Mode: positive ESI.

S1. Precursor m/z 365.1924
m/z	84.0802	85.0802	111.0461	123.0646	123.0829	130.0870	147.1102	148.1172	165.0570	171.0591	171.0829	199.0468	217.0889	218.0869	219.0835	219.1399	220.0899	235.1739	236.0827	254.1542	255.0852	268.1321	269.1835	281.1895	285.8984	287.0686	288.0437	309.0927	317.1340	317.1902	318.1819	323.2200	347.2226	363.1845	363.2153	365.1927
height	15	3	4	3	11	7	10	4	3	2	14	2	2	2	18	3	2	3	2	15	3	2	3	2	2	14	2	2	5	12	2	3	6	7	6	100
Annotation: Losses from the precursor: CH4S to 317.1902. Fragments with one fitting formula: 84.0802 C5H10N+. Possible markers: 84.0802 (lysine or pipecolate immonium). No confident formula. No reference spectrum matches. Retention 4.7 min.

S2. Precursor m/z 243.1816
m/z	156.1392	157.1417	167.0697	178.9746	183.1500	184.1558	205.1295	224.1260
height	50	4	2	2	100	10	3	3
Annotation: Ranked ion formulas (unconfirmed): C11H23N4O2+ (score 0.11, explains 45%). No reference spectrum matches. Retention 4.5 min.

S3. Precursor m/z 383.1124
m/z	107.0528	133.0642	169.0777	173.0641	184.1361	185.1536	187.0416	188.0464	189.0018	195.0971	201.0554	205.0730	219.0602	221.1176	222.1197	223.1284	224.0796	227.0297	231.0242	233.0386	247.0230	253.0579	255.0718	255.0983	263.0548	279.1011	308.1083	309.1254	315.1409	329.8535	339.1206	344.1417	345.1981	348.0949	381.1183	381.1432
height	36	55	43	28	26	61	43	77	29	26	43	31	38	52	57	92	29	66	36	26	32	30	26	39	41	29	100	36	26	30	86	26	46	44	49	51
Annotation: Tentative composition C21H19O7+. Possibly formed in the source. Some main peaks are unassigned, so the spectrum may be mixed. Retention 4.4 min.

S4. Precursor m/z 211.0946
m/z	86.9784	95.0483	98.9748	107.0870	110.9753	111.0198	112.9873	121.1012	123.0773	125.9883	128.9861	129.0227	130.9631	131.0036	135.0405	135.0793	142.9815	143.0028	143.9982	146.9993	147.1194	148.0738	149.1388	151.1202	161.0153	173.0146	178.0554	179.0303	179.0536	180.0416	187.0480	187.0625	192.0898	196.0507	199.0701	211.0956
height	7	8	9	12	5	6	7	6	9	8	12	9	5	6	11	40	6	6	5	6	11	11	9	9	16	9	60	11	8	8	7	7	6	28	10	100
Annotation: Tentative composition C9H16NaO4+. Another ion of the same compound would help confirm this. Retention 4.3 min.

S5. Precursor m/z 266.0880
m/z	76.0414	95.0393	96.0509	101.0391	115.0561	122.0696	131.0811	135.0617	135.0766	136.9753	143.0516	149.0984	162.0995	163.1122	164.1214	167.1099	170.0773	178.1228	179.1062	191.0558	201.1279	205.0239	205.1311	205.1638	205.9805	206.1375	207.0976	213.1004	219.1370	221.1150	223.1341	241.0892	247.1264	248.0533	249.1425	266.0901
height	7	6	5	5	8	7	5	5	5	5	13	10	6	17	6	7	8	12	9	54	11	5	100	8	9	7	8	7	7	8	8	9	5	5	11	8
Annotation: Losses from the precursor: C2H5NO2 to 191.0558. Fragments with one fitting formula: 131.0811 C5H11N2O2+. No confident formula. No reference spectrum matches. Retention 4.5 min.

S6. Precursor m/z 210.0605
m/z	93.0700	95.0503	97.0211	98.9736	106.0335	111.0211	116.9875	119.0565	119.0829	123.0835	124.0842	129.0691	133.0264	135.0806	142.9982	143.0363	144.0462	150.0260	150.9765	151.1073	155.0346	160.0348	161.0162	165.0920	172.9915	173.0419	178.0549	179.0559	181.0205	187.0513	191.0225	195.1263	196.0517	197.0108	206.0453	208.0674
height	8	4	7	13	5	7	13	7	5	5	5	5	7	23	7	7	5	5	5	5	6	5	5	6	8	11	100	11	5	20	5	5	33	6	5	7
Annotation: No confident formula. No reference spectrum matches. Retention 4.3 min.

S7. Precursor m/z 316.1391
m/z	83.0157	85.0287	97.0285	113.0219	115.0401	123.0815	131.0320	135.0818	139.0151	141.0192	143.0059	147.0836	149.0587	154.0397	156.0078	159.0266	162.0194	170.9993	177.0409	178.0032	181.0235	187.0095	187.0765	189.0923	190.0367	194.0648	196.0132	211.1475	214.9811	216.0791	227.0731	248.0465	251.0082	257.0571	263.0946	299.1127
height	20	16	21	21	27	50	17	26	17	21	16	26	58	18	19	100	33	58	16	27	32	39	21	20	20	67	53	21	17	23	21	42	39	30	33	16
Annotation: Tentative composition C14H22NO7+. Some main peaks are unassigned, so the spectrum may be mixed. Retention 4.3 min.

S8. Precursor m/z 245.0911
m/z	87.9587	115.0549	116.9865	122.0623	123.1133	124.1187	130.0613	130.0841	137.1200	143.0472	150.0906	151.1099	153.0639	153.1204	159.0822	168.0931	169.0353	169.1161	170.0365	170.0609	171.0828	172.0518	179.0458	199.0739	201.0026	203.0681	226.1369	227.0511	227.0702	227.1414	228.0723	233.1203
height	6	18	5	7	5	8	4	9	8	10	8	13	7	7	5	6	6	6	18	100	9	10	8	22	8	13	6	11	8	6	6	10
annotation	-	C9H7+	-	-	-	-	-	-	-	-	-	-	-	-	C11H11O+	-	-	-	-	C11H8NO+	-	-	C8H7N2O3+	-	-	-	-	-	-	-	-	-
Annotation: Ion C13H13N2O3+, likely [M+H]+ of C13H12N2O3; structure open. A better scan would help confirm this. Retention 4.3 min.
Chance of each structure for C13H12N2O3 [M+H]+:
26% Indolyl-3-acryloylglycine, O=C(O)CNC(=O)C=Cc1c[nH]c2ccccc12
13% 2-[3-(1H-indol-2-yl)prop-2-enoylamino]acetic acid, O=C(O)CNC(=O)C=Cc1cc2ccccc2[nH]1
61% not listed

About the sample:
Organism: Mus musculus
Acquired on: Bruker impact HD (Q-TOF)
Preparation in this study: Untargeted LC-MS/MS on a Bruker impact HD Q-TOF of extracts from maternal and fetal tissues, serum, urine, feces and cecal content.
Time: embryonic day 17.5
Material: urine
Data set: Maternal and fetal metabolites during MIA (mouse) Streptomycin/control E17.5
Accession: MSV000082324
